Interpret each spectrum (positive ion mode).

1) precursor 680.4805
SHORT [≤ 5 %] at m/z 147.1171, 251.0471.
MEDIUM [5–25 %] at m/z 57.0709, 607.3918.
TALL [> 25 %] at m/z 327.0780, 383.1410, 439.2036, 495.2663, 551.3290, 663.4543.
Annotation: Mass differences fit NH3 to 663.4543. Likely Tris(2,4-di-tert-butylphenyl)phosphate, CC(C)(C)c1ccc(OP(=O)(Oc2ccc(C(C)(C)C)cc2C(C)(C)C)Oc2ccc(C(C)(C)C)cc2C(C)(C)C)c(C(C)(C)C)c1 (C42H63O4P, [M+NH4]+). Likely class: Organic phosphoric acids and derivatives. RT = 8.3 min.
Ranked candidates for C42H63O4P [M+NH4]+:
  Tris(2,4-di-tert-butylphenyl)phosphate, CC(C)(C)c1ccc(OP(=O)(Oc2ccc(C(C)(C)C)cc2C(C)(C)C)Oc2ccc(C(C)(C)C)cc2C(C)(C)C)c(C(C)(C)C)c1, p=84%
  not listed, p=16%

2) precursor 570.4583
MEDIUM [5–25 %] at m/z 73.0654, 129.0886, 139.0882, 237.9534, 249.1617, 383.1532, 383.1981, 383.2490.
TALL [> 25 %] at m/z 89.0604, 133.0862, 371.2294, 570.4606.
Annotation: Likely formula C29H60O9 ([M+NH4]+, ion C29H64NO9+). Likely class: Organooxygen compounds. This scan alone may not settle the call. RT = 8.5 min.
Ranked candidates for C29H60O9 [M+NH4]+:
  CCCCCCCCCCCC(C)OCCOCCOCCOCCOCCOCCOCCOCCO, p=23%
  CCCCCCCCCCCCCOCCOCCOCCOCCOCCOCCOCCOCCO, p=13%
  CCCCCCCCCCC(CC)OCCOCCOCCOCCOCCOCCOCCOCCO (in silico), p=3%
  CCCCCCC(CCCCCC)OCCOCCOCCOCCOCCOCCOCCOCCO (in silico), p=3%
  not listed, p=58%

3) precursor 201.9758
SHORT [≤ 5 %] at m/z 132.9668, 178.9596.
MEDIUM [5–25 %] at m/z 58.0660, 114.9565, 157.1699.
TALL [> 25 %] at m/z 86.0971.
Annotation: Likely inorganic or metal-containing ion. RT = 8.6 min

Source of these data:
Sample origin: Balakata baccata
Acquired on: Q Exactive
Run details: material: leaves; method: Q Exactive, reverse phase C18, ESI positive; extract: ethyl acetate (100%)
Project: sdiv ecometabolomics toydataset
Repository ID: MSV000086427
